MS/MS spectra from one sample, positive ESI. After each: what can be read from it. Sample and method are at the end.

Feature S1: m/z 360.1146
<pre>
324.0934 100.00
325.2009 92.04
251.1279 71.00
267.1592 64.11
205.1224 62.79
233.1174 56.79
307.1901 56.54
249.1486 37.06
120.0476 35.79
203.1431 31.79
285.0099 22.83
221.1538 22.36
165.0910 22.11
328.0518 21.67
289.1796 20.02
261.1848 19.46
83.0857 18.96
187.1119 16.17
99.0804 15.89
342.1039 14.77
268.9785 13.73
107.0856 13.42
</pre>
Reads as calcium adduct ion (CaC14H26NO5S+). Confidence 0.57. RT 5.8 min.

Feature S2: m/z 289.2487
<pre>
116.1070 100.00 "C6H14NO+"
98.0965 50.39 "C6H12N+"
214.1802 25.17 "C12H24NO2+ (loss of C3H9NO)"
289.2495 14.54 "C15H33N2O3+ precursor"
81.0700 3.19
271.1345 3.11
149.0963 3.06
130.1589 3.01
271.1712 2.28
229.1222 2.17
107.0855 2.11
</pre>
C15H33N2O3+; most likely C15H32N2O3 as [M+H]+. No structure assigned. Confidence 0.85. RT 6.7 min.

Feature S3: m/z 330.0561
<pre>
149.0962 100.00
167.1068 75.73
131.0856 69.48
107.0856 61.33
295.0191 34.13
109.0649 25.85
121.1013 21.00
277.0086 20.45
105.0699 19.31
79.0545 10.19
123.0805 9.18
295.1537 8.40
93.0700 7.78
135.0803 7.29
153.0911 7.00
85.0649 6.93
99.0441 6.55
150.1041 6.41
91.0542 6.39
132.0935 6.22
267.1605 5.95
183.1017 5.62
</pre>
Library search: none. Formula: undetermined. Precursor loses H2O + NH3 to 295.0191. Fragments with one fitting formula: 123.0805 C8H11O+, 121.1013 C9H13+, 109.0649 C7H9O+, 107.0856 C8H11+, 105.0699 C8H9+, 99.0441 C5H7O2+, 93.0700 C7H9+, 91.0542 C7H7+, 85.0649 C5H9O+, 79.0545 C6H7+. RT 6.1 min.

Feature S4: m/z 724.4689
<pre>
89.0598 100.00 "C4H9O2+"
133.0860 68.46 "C6H13O3+"
99.0805 17.70 "C6H11O+"
87.0442 17.61 "C4H7O2+"
177.1122 14.09 "C8H17O4+"
143.1068 7.23 "C8H15O2+"
81.0700 6.04 "C6H9+"
103.0754 5.38 "C5H11O2+"
131.0704 4.40 "C6H11O3+"
707.4440 4.17 "C32H67O16+ (loss of NH3)"
239.1484 3.40
113.0962 3.35
175.0969 3.31
283.1761 2.90
187.1333 2.81
221.1385 2.31
327.2010 2.07
85.0650 2.02
</pre>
C32H70NO16+; most likely C32H66O16 as [M+NH4]+. No structure assigned. Likely class: Organooxygen compounds. Confidence 0.80. RT 5.8 min.

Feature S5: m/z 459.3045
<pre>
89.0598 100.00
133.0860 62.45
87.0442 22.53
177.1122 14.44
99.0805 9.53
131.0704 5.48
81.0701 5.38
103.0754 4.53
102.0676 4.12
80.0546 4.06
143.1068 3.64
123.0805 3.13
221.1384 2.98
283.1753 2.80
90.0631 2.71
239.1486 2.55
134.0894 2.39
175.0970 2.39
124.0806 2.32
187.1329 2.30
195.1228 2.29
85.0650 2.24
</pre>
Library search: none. Formula: undetermined. Fragments with one fitting formula: 133.0860 C6H13O3+, 131.0704 C6H11O3+, 99.0805 C6H11O+, 89.0598 C4H9O2+, 87.0442 C4H7O2+, 81.0701 C6H9+. RT 6.1 min.

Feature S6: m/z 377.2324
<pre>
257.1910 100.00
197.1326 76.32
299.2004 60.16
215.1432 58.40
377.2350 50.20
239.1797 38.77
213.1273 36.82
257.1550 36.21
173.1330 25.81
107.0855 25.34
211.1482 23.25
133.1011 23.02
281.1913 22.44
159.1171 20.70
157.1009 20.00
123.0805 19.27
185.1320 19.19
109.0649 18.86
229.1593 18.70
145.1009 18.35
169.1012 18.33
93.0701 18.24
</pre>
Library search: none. Formula: undetermined. Fragments with one fitting formula: 173.1330 C13H17+, 169.1012 C13H13+, 159.1171 C12H15+, 157.1009 C12H13+, 145.1009 C11H13+, 133.1011 C10H13+, 123.0805 C8H11O+, 109.0649 C7H9O+, 107.0855 C8H11+, 93.0701 C7H9+. RT 6.7 min.

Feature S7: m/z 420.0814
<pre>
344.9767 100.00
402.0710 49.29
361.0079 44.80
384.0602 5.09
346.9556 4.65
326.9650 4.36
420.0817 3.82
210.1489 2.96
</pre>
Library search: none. Ranked ion formulas (unconfirmed): C18H20ClNNaO7+ (57% of fragment height). Precursor loses H2O to 402.0710, C3H9N to 361.0079. RT 6.3 min.

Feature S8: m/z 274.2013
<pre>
165.0911 100.00
153.0912 83.98
84.0445 82.94
225.1122 82.54
207.1017 74.01
218.1022 73.41
239.1642 68.90 "C14H23O3+ (loss of H2O + NH3)"
123.0804 63.10 "C8H11O+"
239.1285 61.16
179.1066 58.88 "C11H15O2+ (loss of C3H13NO2)"
139.0754 52.63 "C8H11O2+"
197.1173 51.69 "C11H17O3+ (loss of C3H11NO)"
99.0441 49.38 "C5H7O2+"
221.1540 48.26 "C14H21O2+ (loss of 2 H2O + NH3)"
107.0856 47.25 "C8H11+"
207.1378 45.51 "C13H19O2+ (loss of CH9NO2)"
123.1170 44.92 "C9H15+"
109.1013 44.64 "C8H13+"
183.1018 43.90
189.1273 39.71 "C13H17O+ (loss of CH11NO3)"
109.0648 39.31 "C7H9O+"
133.1012 37.55 "C10H13+"
</pre>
The ion is C14H28NO4+. Confidence 0.96. RT 6.0 min.

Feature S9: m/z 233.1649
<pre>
233.1659 100.00 "C14H21N2O+ precursor"
107.0604 61.60 "C6H7N2+"
218.0575 25.71
119.0855 12.01 "C9H11+"
201.0543 11.48
173.0598 11.36
217.0497 10.98
123.0804 9.17 "C8H11O+"
173.0962 8.75 "C12H13O+ (loss of C2H8N2)"
145.1012 7.96 "C11H13+ (loss of C3H8N2O)"
175.1114 7.83 "C12H15O+ (loss of C2H6N2)"
95.0856 7.80 "C7H11+"
173.1319 7.40 "C13H17+ (loss of CH4N2O)"
215.1431 6.75
215.1082 6.50
111.0441 6.25
133.1012 6.06 "C10H13+"
161.0958 5.90 "C11H13O+ (loss of C3H8N2)"
81.0700 5.55 "C6H9+"
157.1013 5.49 "C12H13+ (loss of C2H8N2O)"
131.0856 5.47 "C10H11+"
187.1120 5.37 "C13H15O+ (loss of CH6N2)"
</pre>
Tentative composition C14H21N2O+. Confidence 0.75. RT 6.3 min.

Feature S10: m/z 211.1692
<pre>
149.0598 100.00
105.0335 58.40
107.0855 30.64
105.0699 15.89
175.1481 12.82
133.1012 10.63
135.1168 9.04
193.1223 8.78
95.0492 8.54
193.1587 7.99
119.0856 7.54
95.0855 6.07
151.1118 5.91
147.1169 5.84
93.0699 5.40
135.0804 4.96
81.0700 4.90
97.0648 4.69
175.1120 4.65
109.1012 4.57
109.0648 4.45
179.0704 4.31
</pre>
C13H23O2+; most likely C13H22O2 as [M+H]+. No structure assigned. RT 6.3 min.

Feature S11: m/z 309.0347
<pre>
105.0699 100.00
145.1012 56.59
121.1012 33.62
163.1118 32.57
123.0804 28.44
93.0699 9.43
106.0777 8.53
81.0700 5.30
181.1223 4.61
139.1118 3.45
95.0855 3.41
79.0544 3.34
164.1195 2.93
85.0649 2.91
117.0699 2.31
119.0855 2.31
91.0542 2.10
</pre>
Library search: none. Ranked ion formulas (unconfirmed): C12H14BrN4O+ (79% of fragment height); C15H14ClO3S+ (79% of fragment height). Fragments with one fitting formula: 105.0699 C8H9+, 93.0699 C7H9+, 81.0700 C6H9+. RT 6.4 min.

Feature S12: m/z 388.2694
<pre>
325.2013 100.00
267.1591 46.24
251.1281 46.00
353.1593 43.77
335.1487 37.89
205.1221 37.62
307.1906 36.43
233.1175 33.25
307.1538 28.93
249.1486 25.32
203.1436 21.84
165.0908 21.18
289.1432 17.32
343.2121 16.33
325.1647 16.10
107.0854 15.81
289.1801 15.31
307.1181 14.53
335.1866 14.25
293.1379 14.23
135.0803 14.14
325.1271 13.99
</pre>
C20H38NO6+; most likely C20H34O6 as [M+NH4]+. No structure assigned. RT 5.8 min.

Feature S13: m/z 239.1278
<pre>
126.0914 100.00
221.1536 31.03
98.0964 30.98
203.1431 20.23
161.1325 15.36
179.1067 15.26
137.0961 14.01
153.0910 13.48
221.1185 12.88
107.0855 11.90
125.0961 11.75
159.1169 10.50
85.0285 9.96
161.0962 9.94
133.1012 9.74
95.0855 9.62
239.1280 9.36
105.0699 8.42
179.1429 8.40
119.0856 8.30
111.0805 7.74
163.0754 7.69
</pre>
The ion is C13H19O4+. Some main peaks are unassigned, so the spectrum may be mixed. RT 6.3 min.

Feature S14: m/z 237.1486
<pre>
205.1339 100.00
237.1495 90.48 "C14H21O3+ precursor"
123.0805 50.59 "C8H11O+"
159.1170 39.21 "C12H15+ (loss of C2H6O3)"
219.1381 35.06 "C14H19O2+ (loss of H2O)"
121.1012 28.96 "C9H13+"
177.1271 24.99 "C12H17O+ (loss of C2H4O2)"
177.1392 24.07
107.0856 22.08 "C8H11+"
147.1169 18.95 "C11H15+ (loss of C3H6O3)"
109.0649 17.81 "C7H9O+"
119.0856 17.41 "C9H11+"
165.1276 17.36 "C11H17O+ (loss of C3H4O2)"
93.0700 17.31 "C7H9+"
133.1013 17.20 "C10H13+"
163.1119 16.76 "C11H15O+ (loss of C3H6O2)"
192.1465 15.19
95.0856 15.15 "C7H11+"
161.0963 15.05 "C11H13O+ (loss of C3H8O2)"
105.0699 14.61 "C8H9+"
161.1326 14.38 "C12H17+ (loss of C2H4O3)"
179.1069 13.22 "C11H15O2+ (loss of C3H6O)"
</pre>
The ion is C14H21O3+. Confidence 1.00. RT 6.7 min.

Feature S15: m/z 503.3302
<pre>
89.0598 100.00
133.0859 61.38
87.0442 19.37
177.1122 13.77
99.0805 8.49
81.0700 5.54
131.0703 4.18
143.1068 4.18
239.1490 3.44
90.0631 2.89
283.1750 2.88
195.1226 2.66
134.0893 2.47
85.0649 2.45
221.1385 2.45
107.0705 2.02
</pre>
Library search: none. Formula: undetermined. Fragments with one fitting formula: 133.0859 C6H13O3+, 99.0805 C6H11O+, 89.0598 C4H9O2+, 87.0442 C4H7O2+, 81.0700 C6H9+. RT 6.3 min.

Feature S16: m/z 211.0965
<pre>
149.0597 100.00 "C9H9O2+ (loss of C2H6O2)"
105.0335 60.16 "C7H5O+"
95.0491 21.07 "C6H7O+"
151.1116 6.29
133.1011 4.75 "C10H13+ (loss of CH2O4)"
193.1223 4.53
175.1117 3.93
123.0803 2.55
107.0854 2.50
109.1011 2.18
93.0699 2.16
147.1168 2.12
105.0697 2.09
</pre>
[M+H]+ of C11H14O4; a weak lead is 2-(2-Hydroxyethoxy)ethyl benzoate, O=C(OCCOCCO)c1ccccc1 or something close to it. Likely class: Benzene and substituted derivatives. Confidence 0.52. RT 6.0 min.
Chance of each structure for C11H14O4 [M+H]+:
- 0.34 2-(2-Hydroxyethoxy)ethyl benzoate, O=C(OCCOCCO)c1ccccc1
- 0.66 not listed

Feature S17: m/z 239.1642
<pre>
126.0914 100.00
203.1432 38.55 "C14H19O+ (loss of 2 H2O)"
221.1536 37.50 "C14H21O2+ (loss of H2O)"
98.0965 34.06
161.1325 31.35 "C12H17+ (loss of C2H6O3)"
159.1169 27.47 "C12H15+ (loss of C2H8O3)"
133.1012 16.70 "C10H13+"
175.1119 15.76 "C12H15O+ (loss of C2H8O2)"
105.0699 14.95 "C8H9+"
119.0856 14.37 "C9H11+"
179.1068 14.10 "C11H15O2+ (loss of C3H8O)"
137.0961 13.75 "C9H13O+"
179.1429 13.33 "C12H19O+ (loss of C2H4O2)"
145.1012 12.37 "C11H13+ (loss of C3H10O3)"
107.0856 12.07 "C8H11+"
185.1325 11.06 "C14H17+ (loss of 3 H2O)"
121.1012 10.78 "C9H13+"
221.1176 10.70
125.0961 10.69 "C8H13O+"
161.0963 10.47 "C11H13O+ (loss of C3H10O2)"
95.0856 10.08 "C7H11+"
85.0285 9.38 "C4H5O2+"
</pre>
The ion is C14H23O3+. Confidence 1.00. RT 6.4 min.

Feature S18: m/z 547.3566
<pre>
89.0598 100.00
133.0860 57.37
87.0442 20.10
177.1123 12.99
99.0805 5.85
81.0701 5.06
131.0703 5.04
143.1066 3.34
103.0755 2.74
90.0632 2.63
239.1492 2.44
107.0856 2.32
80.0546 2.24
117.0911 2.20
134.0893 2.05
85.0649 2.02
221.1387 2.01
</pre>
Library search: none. Formula: undetermined. Fragments with one fitting formula: 133.0860 C6H13O3+, 131.0703 C6H11O3+, 99.0805 C6H11O+, 89.0598 C4H9O2+, 87.0442 C4H7O2+, 81.0701 C6H9+. RT 6.5 min.

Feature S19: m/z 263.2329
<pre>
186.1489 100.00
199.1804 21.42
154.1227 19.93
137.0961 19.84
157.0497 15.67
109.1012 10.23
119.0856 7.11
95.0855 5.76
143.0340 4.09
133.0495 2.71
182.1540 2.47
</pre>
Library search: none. Ranked ion formulas (unconfirmed): C13H31N2O3+ (62% of fragment height). RT 5.9 min.

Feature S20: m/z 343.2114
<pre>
165.0911 100.00 "C10H13O2+"
211.0965 79.39 "C11H15O4+"
107.0855 66.75 "C8H11+"
193.0860 66.36
251.1278 46.02
205.1223 43.60
137.1325 41.09 "C10H17+"
179.1067 40.87 "C11H15O2+"
217.1588 33.72 "C15H21O+"
139.0753 33.03 "C8H11O2+"
245.1536 32.74 "C16H21O2+ (loss of C2H10O4)"
203.1430 32.57
267.1593 30.79 "C15H23O4+ (loss of C3H8O2)"
108.0888 28.37
249.1486 27.12 "C15H21O3+ (loss of C3H10O3)"
233.1170 26.78
147.0804 24.60 "C10H11O+"
307.1908 24.05 "C18H27O4+ (loss of 2 H2O)"
123.0804 23.02 "C8H11O+"
195.0651 22.83
195.1380 22.57 "C12H19O2+"
221.1538 22.11 "C14H21O2+"
</pre>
C18H31O6+; most likely C18H30O6 as [M+H]+. No structure assigned. Confidence 0.78. RT 5.9 min.

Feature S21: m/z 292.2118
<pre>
113.0597 100.00 "C6H9O2+"
123.1168 23.95 "C9H15+"
131.0703 17.85 "C6H11O3+"
107.0855 14.32 "C8H11+"
179.1067 11.98 "C11H15O2+"
153.0911 11.80 "C9H13O2+"
247.1541 11.00 "C12H23O5+ (loss of C2H7N)"
275.1308 9.72
161.0961 9.48 "C11H13O+"
199.1327 9.47 "C11H19O3+ (loss of C3H11NO2)"
260.1289 8.92
109.0648 8.81 "C7H9O+"
91.0543 8.56 "C7H7+"
133.1012 8.45 "C10H13+"
202.1151 7.98
126.0912 7.15
99.0442 7.01 "C5H7O2+"
274.1462 6.97
101.0596 6.17 "C5H9O2+"
81.0701 5.91 "C6H9+"
111.0441 5.71 "C6H7O2+"
169.1224 5.58
</pre>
Tentative composition C14H30NO5+. Confidence 0.76. RT 6.0 min.

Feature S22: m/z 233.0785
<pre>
233.0786 100.00 "C11H14NaO4+ precursor"
161.0809 24.43 "C7H13O4+ (loss of C4HNa)"
111.0441 23.77 "C6H7O2+"
143.0703 23.49 "C7H11O3+ (loss of C4H3NaO)"
115.0754 19.95 "C6H11O2+"
129.0546 13.16 "C6H9O3+"
83.0493 4.55 "C5H7O+"
151.0754 3.40 "C9H11O2+ (loss of C2H3NaO2)"
97.0648 3.14 "C6H9O+"
101.0597 2.34 "C5H9O2+"
123.0804 1.91 "C8H11O+"
175.1117 1.11
147.0652 1.05 "C6H11O4+ (loss of C5H3Na)"
173.1322 0.88
105.0700 0.87
145.1010 0.80
215.1080 0.75
173.0960 0.71
159.1168 0.70
187.1117 0.65
205.1214 0.60
107.0856 0.55
</pre>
Tentative composition C11H14NaO4+. Confidence 0.54. RT 5.8 min.

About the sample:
Source given for the study: environmental samples
MS platform: Q Exactive
Preparation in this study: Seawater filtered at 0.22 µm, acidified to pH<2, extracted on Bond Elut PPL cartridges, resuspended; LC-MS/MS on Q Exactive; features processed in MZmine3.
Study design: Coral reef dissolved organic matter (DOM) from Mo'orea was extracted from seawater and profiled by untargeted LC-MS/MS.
Setting: coral reef, Mo'orea
Method: Q Exactive LC-MS/MS, PPL extract
Material: seawater DOM (PPL extract)
Data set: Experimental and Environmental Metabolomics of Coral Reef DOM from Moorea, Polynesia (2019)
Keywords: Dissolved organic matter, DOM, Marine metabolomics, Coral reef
